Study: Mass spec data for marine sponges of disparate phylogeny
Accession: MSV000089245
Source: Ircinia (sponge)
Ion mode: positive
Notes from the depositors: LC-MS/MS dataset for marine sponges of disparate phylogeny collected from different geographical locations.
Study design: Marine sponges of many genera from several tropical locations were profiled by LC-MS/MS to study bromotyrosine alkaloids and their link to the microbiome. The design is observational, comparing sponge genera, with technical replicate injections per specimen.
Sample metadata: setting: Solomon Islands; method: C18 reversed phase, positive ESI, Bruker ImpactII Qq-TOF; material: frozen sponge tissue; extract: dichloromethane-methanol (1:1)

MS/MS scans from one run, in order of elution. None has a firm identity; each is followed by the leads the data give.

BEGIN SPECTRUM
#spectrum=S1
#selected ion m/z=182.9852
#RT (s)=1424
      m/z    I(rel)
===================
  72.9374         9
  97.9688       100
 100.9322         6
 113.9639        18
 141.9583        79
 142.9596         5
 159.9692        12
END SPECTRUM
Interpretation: Reads as inorganic or metal-containing ion.

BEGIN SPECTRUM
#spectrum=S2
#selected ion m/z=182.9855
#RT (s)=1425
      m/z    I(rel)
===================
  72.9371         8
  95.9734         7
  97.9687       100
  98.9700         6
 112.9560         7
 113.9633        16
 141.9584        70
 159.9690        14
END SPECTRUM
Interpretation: Reads as inorganic or metal-containing ion.

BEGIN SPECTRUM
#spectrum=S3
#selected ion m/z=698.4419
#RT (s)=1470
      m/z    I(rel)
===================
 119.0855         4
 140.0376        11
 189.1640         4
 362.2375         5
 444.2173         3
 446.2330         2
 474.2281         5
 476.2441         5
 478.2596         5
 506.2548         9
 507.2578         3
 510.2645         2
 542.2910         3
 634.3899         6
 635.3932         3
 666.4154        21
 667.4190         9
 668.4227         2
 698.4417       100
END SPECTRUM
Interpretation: Neutral losses: CH4O to 666.4154. Small ions: 119.0855 C9H11+. No formula scored well. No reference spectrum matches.

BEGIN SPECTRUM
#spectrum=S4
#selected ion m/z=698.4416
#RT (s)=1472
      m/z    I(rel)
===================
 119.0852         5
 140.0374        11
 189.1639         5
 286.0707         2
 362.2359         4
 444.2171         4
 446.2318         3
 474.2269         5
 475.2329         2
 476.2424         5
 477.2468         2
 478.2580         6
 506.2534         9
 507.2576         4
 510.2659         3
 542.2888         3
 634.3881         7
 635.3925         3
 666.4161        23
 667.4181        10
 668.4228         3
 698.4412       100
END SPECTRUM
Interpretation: Neutral losses: CH4O to 666.4161. Small ions: 119.0852 C9H11+. No formula scored well. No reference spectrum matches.

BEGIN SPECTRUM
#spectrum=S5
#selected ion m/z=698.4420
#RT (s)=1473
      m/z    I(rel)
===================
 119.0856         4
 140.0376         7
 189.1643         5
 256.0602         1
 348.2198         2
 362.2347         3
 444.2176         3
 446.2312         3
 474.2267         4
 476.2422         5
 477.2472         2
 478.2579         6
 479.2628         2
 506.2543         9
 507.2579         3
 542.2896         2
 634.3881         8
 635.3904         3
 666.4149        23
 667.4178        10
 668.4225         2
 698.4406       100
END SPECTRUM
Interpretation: Neutral losses: CH4O to 666.4149. Small ions: 119.0856 C9H11+. No formula scored well. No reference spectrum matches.

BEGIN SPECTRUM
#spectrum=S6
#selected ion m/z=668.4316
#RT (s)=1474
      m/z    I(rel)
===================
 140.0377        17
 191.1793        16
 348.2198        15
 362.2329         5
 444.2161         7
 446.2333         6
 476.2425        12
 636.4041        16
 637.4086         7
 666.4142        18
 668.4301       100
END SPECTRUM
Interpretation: Neutral losses: CH4O to 636.4041. Peaks explained: 636.4041 C42H54NO4+, 476.2425 C29H34NO5+, 446.2333 C28H32NO4+, 444.2161 C28H30NO4+, 362.2329 C21H32NO4+, 191.1793 C14H23+. C43H58NO5+; most likely C43H57NO5 as [M+H]+. No structure assigned.

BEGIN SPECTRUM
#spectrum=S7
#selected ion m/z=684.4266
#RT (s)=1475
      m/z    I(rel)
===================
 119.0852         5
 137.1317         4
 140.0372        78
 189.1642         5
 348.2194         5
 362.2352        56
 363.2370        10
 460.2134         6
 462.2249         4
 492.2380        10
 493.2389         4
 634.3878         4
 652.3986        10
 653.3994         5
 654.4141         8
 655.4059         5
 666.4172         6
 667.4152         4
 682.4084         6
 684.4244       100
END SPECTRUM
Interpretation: Neutral losses: CH4O to 652.3986. Small ions: 119.0852 C9H11+. No formula scored well. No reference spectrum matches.

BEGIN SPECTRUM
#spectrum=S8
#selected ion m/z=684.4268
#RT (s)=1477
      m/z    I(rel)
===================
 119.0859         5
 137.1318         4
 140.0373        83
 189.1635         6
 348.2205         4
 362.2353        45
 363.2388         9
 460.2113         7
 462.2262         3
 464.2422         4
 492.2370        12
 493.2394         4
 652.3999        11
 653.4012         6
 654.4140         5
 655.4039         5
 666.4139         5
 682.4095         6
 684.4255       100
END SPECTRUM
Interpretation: Neutral losses: CH4O to 652.3999. Small ions: 119.0859 C9H11+. Tentative formulas, best first: C36H63NO9P+, score 0.37. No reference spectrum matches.

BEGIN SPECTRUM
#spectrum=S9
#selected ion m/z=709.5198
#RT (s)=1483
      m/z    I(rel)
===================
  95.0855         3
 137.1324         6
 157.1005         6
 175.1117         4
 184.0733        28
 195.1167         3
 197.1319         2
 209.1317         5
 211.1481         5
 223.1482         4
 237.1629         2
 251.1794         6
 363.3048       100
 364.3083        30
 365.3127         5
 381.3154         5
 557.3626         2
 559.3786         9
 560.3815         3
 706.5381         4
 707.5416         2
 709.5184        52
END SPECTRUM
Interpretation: Small ions: 157.1005 C12H13+. No formula scored well. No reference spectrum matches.

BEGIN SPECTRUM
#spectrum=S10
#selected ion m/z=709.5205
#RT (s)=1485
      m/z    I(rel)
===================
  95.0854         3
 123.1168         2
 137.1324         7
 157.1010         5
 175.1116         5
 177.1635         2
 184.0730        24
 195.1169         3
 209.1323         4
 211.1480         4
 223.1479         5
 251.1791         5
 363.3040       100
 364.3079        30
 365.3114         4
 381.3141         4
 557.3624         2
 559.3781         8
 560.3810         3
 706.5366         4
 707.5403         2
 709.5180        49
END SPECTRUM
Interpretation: Small ions: 157.1010 C12H13+. No formula scored well. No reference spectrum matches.

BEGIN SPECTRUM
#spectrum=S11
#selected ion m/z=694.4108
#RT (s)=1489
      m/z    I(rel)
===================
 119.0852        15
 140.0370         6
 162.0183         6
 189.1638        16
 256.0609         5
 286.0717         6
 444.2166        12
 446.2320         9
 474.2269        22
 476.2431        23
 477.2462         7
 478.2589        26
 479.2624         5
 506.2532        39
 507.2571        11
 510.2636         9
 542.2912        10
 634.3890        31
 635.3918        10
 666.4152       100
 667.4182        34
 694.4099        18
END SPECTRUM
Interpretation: Neutral losses: CO to 666.4152, C2H4O2 to 634.3890. Small ions: 119.0852 C9H11+. No formula scored well. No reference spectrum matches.

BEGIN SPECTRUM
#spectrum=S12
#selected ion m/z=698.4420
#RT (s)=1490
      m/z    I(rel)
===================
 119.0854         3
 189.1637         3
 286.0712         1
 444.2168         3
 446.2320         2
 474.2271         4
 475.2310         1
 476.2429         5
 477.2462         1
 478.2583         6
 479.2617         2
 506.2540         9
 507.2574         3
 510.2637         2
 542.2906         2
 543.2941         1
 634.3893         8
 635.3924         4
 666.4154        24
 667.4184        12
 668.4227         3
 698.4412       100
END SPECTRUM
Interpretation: Neutral losses: CH4O to 666.4154. Small ions: 119.0854 C9H11+. Tentative formulas, best first: C44H60NO6+, score 0.12; C37H65NO9P+, score 0.10. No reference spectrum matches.

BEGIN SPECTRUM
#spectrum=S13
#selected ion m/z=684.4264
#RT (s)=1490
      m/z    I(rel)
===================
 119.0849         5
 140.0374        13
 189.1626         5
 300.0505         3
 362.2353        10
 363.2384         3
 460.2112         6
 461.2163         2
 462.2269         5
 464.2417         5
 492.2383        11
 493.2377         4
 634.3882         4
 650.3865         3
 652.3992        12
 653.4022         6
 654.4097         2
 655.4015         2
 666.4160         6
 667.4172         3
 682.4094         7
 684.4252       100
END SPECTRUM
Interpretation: Neutral losses: H2O to 666.4160, CH4O to 652.3992. Small ions: 119.0849 C9H11+. No formula scored well. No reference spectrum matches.

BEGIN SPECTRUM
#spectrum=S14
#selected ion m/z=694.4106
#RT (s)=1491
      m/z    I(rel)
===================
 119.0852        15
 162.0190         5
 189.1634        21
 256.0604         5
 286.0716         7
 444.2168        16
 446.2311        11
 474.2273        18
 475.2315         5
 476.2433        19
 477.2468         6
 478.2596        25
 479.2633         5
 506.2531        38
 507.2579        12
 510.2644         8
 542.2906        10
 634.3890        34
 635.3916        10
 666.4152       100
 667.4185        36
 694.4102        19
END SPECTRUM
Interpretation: Neutral losses: CO to 666.4152, C2H4O2 to 634.3890. Small ions: 119.0852 C9H11+. No formula scored well. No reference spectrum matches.

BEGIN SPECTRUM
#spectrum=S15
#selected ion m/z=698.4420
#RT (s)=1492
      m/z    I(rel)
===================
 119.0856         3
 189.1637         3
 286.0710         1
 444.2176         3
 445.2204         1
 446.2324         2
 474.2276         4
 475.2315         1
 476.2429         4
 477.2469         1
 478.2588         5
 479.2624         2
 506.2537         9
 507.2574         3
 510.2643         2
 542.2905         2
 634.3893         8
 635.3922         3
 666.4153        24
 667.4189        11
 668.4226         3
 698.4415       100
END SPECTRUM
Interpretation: Neutral losses: CH4O to 666.4153. Small ions: 119.0856 C9H11+. Tentative formulas, best first: C37H65NO9P+, score 0.10. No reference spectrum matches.

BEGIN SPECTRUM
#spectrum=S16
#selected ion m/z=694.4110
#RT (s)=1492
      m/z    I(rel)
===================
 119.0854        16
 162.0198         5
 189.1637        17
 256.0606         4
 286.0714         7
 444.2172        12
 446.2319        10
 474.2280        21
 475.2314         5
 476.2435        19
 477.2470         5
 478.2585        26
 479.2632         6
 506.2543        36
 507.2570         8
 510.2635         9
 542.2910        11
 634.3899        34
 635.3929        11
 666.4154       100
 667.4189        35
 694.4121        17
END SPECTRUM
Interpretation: Neutral losses: CO to 666.4154, C2H4O2 to 634.3899. Small ions: 119.0854 C9H11+. No formula scored well. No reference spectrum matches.

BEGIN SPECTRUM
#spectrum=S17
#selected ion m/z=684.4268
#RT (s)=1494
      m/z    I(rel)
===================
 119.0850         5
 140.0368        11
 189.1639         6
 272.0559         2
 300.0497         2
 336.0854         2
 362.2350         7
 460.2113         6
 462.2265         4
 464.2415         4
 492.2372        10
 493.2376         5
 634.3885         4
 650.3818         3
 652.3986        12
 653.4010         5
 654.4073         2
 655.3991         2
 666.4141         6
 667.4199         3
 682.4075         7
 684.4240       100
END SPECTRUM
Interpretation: Neutral losses: H2O to 666.4141, CH4O to 652.3986. Small ions: 119.0850 C9H11+. No formula scored well. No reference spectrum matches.

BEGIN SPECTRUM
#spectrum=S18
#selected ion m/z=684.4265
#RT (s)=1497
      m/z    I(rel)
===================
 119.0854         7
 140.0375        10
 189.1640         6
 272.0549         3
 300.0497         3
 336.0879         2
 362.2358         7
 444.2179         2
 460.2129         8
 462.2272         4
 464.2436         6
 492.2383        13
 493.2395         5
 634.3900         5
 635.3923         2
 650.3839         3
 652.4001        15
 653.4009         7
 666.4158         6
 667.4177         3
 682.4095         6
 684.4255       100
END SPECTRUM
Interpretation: Neutral losses: H2O to 666.4158, CH4O to 652.4001. Small ions: 119.0854 C9H11+. No formula scored well. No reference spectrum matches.

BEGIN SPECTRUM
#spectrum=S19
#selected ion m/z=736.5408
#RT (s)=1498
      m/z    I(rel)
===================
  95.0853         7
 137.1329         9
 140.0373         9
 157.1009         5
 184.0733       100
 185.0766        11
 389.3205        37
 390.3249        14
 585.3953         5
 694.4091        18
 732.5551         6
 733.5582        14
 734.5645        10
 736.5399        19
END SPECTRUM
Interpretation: Small ions: 157.1009 C12H13+, 95.0853 C7H11+. No formula scored well. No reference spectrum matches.

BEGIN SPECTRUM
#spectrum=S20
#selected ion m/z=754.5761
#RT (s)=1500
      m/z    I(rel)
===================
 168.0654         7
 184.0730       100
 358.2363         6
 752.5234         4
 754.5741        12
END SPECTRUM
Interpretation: Fragments: 184.0730 C5H15NO4P+, 168.0654 C8H10NO3+. Ion formula probably C43H81NO7P+.
